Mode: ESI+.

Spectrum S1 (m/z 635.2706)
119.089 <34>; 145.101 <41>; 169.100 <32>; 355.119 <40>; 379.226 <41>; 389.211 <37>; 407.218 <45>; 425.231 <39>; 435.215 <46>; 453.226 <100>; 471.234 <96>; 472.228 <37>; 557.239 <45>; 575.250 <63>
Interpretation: Tentative composition C32H43O13+. It comes off at 3.5 min.

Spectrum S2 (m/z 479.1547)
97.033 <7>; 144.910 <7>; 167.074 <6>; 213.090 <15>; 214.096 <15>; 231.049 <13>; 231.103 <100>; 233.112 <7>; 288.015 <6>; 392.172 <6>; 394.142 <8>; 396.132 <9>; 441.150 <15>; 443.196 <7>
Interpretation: Tentative composition C23H27O11+. A better scan would help confirm this. It comes off at 3.5 min.

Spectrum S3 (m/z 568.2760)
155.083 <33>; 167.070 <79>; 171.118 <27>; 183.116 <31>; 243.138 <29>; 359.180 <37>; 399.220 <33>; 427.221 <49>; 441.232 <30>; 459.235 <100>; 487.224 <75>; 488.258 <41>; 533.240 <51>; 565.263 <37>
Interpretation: Neutral losses: H2O + NH3 to 533.240. It comes off at 3.6 min.

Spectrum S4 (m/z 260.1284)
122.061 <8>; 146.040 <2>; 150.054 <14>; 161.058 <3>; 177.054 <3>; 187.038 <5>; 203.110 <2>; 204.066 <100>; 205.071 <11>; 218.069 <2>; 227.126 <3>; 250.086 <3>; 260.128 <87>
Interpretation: Tentative composition C15H18NO3+. Another ion of the same compound would help confirm this. It comes off at 3.6 min.
Peaks: 260.128 = precursor | 204.066 = C11H10NO3+ (C4H8 lost) | 150.054 = C8H8NO2+

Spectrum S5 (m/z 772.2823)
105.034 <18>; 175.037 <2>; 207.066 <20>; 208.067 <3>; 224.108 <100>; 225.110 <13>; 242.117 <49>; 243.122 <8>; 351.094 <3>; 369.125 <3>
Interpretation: Tentative composition C38H46NO16+. It comes off at 3.6 min.
Peaks: 242.117 = C15H16NO2+ | 224.108 = C15H14NO+ | 207.066 = C11H11O4+ | 105.034 = C7H5O+

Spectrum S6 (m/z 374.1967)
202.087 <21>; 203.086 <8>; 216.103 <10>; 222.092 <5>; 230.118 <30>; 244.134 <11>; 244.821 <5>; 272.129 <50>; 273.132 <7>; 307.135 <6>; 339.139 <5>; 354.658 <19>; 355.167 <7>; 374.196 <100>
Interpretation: Likely formula C21H27NO5 ([M+H]+, ion C21H28NO5+). It comes off at 3.6 min.
Peaks: 374.196 = precursor | 272.129 = C16H18NO3+ | 244.134 = C15H18NO2+ | 230.118 = C14H16NO2+ | 216.103 = C13H14NO2+ | 203.086 = C16H11+ | 202.087 = C12H12NO2+

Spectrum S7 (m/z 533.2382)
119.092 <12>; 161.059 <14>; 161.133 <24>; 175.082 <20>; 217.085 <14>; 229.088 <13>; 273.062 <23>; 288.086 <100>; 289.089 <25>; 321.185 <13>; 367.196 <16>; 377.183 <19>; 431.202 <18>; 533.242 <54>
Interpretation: Tentative composition C28H37O10+. A better scan would help confirm this. It comes off at 3.6 min.

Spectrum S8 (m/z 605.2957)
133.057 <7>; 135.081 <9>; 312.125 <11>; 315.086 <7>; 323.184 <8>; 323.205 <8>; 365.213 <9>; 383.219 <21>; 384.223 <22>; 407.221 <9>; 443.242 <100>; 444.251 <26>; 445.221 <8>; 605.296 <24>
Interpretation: Tentative composition C30H46NaO11+. A better scan would help confirm this. It comes off at 3.6 min.
Peaks: 605.296 = precursor | 445.221 = C23H34NaO7+ | 444.251 = C26H36O6+• | 407.221 = C24H32NaO4+ | 383.219 = C22H32NaO4+ | 323.184 = C16H28NaO5+ | 315.086 = C17H15O6+ | 135.081 = C9H11O+

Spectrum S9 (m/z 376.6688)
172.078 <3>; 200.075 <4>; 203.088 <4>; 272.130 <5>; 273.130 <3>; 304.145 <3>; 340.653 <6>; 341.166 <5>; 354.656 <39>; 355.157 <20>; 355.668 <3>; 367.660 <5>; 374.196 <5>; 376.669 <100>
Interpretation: Reads as inorganic or metal-containing ion. A better scan would help confirm this. It comes off at 3.6 min.

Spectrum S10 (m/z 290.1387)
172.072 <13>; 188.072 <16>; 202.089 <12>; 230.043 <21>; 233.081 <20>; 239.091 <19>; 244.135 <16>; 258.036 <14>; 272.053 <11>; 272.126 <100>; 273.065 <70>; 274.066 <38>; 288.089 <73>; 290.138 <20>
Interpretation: Tentative composition C16H20NO4+. A better scan would help confirm this. Much of the strong signal is not assigned to this ion. It comes off at 3.6 min.

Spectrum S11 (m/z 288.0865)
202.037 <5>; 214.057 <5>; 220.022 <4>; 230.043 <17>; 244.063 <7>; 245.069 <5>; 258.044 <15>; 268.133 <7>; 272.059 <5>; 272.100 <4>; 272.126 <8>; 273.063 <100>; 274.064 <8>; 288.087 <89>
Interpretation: Likely formula C15H13NO5 ([M+H]+, ion C15H14NO5+). A better scan would help confirm this. It comes off at 3.6 min.
Possible structures for C15H13NO5 [M+H]+ (probability): Citrusinine II, COc1c(O)cc(O)c2c(=O)c3cccc(O)c3n(C)c12 (0.16) | Grandisine III, COc1c(O)ccc2c(=O)c3c(O)cc(O)cc3n(C)c12 (0.04) | not listed (0.80)
Peaks: 288.087 = precursor | 273.063 = C14H11NO5+•

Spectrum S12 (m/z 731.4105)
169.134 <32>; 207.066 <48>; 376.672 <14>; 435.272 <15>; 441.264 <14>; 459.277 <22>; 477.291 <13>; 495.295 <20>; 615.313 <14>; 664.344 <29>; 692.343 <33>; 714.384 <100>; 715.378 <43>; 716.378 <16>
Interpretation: Likely formula C35H51N7O9 ([M+NH4]+, ion C35H55N8O9+). A better scan would help confirm this. It comes off at 3.6 min.
Peaks: 715.378 = C34H51N8O9+ (CH4 lost) | 714.384 = C35H52N7O9+ (NH3 lost) | 664.344 = C34H46N7O7+ (CH9NO2 lost) | 615.313 = C30H43N6O8+ | 441.264 = C27H37O5+ | 169.134 = C9H17N2O+

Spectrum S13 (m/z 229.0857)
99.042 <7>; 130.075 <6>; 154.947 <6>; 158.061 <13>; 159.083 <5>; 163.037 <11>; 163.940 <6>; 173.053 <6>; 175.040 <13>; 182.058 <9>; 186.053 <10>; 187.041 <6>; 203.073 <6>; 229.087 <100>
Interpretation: Ion formula C14H13O3+; adduct and structure open. A better scan would help confirm this. It comes off at 3.6 min.

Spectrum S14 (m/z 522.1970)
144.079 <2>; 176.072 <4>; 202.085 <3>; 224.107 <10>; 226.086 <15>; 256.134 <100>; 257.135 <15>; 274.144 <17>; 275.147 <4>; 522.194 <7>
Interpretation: Tentative composition C25H32NO11+. It comes off at 3.7 min.
Peaks: 522.194 = precursor | 274.144 = C16H20NO3+ | 256.134 = C16H18NO2+ | 226.086 = C14H12NO2+ | 224.107 = C15H14NO+

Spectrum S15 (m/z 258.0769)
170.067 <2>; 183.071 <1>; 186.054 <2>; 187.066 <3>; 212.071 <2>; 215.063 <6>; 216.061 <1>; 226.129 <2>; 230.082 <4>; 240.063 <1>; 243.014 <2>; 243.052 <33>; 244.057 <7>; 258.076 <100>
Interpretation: Tentative composition C14H12NO4+. A better scan would help confirm this. It comes off at 3.7 min.
Peaks: 258.076 = precursor | 243.052 = C13H9NO4+• | 230.082 = C13H12NO3+ (CO lost) | 212.071 = C13H10NO2+ (CH2O2 lost)

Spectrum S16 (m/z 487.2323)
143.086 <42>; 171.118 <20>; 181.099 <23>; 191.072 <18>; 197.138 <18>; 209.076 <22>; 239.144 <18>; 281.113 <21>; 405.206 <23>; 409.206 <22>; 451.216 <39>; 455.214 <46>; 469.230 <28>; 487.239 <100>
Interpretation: Low-mass fragments fit 143.086 C11H11+. It comes off at 3.8 min.

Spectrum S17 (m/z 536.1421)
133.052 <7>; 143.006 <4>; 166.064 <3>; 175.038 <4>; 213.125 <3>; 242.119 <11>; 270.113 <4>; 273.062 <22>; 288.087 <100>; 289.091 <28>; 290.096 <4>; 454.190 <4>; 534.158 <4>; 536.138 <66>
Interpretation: Likely formula C24H25NO13 ([M+H]+, ion C24H26NO13+). A better scan would help confirm this. It comes off at 3.8 min.
Peaks: 536.138 = precursor | 288.087 = C15H14NO5+ | 242.119 = C15H16NO2+

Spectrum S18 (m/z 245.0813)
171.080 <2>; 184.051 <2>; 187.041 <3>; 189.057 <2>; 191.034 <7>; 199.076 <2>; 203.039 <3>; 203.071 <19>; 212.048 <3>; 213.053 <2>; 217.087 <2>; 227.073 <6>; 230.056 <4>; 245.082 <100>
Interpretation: Likely formula C14H12O4 ([M+H]+, ion C14H13O4+). A better scan would help confirm this. It comes off at 3.8 min.
Peaks: 245.082 = precursor | 217.087 = C13H13O3+ (CO lost) | 203.071 = C12H11O3+ (C2H2O lost) | 199.076 = C13H11O2+ (CH2O2 lost) | 191.034 = C10H7O4+ (C4H6 lost) | 184.051 = C12H8O2+• | 171.080 = C12H11O+ (C2H2O3 lost)

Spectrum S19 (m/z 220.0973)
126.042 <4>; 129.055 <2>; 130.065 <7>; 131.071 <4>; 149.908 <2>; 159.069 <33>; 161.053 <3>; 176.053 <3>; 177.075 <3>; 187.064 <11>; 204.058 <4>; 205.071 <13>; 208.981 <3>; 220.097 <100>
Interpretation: Ion formula C12H14NO3+; adduct and structure open. A better scan would help confirm this. It comes off at 3.9 min.
Peaks: 220.097 = precursor | 187.064 = C11H9NO2+• | 159.069 = C10H9NO+• | 130.065 = C9H8N+ (C3H6O3 lost) | 129.055 = C6H9O3+ (C6H5N lost)

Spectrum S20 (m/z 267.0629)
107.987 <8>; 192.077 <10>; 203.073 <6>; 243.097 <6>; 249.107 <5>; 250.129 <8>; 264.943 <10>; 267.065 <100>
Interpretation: Ion formula C14H12NaO4+; adduct and structure open. Another ion of the same compound would help confirm this. It comes off at 3.9 min.

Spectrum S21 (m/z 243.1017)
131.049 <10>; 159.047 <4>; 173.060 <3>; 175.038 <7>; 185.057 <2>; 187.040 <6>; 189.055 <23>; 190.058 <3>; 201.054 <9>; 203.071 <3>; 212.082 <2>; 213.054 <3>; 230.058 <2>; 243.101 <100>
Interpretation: Ion formula C15H15O3+; adduct and structure open. A better scan would help confirm this. It comes off at 3.9 min.
Possible structures (probability): Auraptenol, C=C(C)C(O)Cc1c(OC)ccc2ccc(=O)oc12 as [M+H-H2O]+ (0.15) | Meranzin, COc1ccc2ccc(=O)oc2c1CC(O)C(C)(C)O as [M+H-2H2O]+ (0.05) | Micromarin F, COc1ccc2ccc(=O)oc2c1CC=C(C)CO as [M+H-H2O]+ (0.04) | not listed (0.76)
Peaks: 243.101 = precursor | 203.071 = C12H11O3+ (C3H4 lost) | 189.055 = C11H9O3+ (C4H6 lost) | 187.040 = C11H7O3+ (C4H8 lost) | 173.060 = C11H9O2+ (C4H6O lost) | 131.049 = C9H7O+

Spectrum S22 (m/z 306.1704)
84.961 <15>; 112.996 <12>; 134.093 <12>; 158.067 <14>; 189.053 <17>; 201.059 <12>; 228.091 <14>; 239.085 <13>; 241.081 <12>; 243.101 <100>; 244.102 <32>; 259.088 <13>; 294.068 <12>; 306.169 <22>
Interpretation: Tentative composition C17H24NO4+. Much of the strong signal is not assigned to this ion. It comes off at 3.9 min.

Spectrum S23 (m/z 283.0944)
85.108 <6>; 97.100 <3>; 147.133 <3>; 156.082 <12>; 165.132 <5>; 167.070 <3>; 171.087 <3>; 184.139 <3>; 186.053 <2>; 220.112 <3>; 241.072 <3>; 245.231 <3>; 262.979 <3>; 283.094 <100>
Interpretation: Ion formula C15H16NaO4+; adduct and structure open. Another ion of the same compound would help confirm this. It comes off at 3.9 min.

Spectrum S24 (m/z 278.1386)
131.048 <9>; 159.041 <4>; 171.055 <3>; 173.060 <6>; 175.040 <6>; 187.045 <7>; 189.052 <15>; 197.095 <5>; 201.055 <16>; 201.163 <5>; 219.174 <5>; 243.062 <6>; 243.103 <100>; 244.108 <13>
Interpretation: Likely formula C15H16O4 ([M+NH4]+, ion C15H20NO4+). A better scan would help confirm this. It comes off at 3.9 min.
Possible structures for C15H16O4 [M+NH4]+ (probability): Auraptenol, C=C(C)C(O)Cc1c(OC)ccc2ccc(=O)oc12 (0.30) | not listed (0.70)
Peaks: 243.103 = C15H15O3+ (H2O + NH3 lost) | 201.055 = C12H9O3+ (C3H11NO lost) | 173.060 = C11H9O2+

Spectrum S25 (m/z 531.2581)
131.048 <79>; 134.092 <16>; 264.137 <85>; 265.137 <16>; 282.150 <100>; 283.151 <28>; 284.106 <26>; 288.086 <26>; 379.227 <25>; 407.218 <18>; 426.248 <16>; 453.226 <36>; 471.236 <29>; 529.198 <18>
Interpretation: Tentative composition C29H39O9+. A better scan would help confirm this. It comes off at 3.9 min.

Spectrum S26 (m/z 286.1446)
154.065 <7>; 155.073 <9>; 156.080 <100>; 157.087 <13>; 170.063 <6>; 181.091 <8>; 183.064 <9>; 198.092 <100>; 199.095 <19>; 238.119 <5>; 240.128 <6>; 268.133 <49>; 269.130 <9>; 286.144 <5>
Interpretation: Likely formula C17H19NO3 ([M+H]+, ion C17H20NO3+). A better scan would help confirm this. It comes off at 4.0 min.
Peaks: 286.144 = precursor | 268.133 = C17H18NO2+ (H2O lost) | 198.092 = C13H12NO+ (C4H8O2 lost) | 157.087 = C8H13O3+ | 154.065 = C11H8N+

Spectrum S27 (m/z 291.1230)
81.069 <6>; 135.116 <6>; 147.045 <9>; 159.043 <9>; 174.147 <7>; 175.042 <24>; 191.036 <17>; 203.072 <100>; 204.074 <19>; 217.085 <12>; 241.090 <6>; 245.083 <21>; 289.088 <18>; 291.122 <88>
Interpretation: Likely formula C16H18O5 ([M+H]+, ion C16H19O5+). It comes off at 4.0 min.

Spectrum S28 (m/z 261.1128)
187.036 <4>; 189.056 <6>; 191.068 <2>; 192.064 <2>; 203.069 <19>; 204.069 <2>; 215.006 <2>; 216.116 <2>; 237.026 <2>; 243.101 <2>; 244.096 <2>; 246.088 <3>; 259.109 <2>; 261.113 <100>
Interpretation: Likely formula C15H16O4 ([M+H]+, ion C15H17O4+). It comes off at 4.0 min.

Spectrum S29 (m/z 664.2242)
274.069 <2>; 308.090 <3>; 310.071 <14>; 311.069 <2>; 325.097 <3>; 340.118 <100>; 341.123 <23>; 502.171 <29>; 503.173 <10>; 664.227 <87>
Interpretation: Neutral losses: C6H10O5 to 502.171, C12H20O10 to 340.118. It comes off at 4.0 min.

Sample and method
Organism or sample type: Citrus sinensis
Instrument: maXis 4G
Preparation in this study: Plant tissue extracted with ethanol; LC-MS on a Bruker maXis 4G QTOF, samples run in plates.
Genotype: rootstock: Swingle
Material: Roots
Strain: Valencia
Hlb disease rating: 2.5
Health: Unclassified
Project: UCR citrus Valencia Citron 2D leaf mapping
